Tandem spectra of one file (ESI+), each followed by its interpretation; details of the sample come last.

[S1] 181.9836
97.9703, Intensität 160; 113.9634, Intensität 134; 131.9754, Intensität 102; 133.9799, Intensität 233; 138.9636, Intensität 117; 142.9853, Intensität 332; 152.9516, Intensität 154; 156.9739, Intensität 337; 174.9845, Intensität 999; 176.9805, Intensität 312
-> Likely inorganic or metal-containing ion. RT = 0.5 min

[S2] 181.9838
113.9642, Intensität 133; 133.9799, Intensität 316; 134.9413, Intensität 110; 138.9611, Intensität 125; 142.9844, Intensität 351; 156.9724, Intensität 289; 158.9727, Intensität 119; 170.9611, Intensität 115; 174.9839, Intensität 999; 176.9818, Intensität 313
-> Likely inorganic or metal-containing ion. RT = 2.5 min

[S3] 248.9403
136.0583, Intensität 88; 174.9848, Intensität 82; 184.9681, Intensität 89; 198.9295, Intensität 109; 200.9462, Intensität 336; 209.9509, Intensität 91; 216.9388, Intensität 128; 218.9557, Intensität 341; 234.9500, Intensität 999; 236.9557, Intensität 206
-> Likely inorganic or metal-containing ion. RT = 0.5 min

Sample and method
Organism or sample type: Mus musculus
MS platform: impact
Preparation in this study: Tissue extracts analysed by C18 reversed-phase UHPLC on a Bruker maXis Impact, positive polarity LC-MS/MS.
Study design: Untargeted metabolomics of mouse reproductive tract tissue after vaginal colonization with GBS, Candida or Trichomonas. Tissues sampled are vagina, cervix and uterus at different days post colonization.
Method: C18 RP-UHPLC positive maXis Impact
Treatment: Candida colonization
Material: uterus
MassIVE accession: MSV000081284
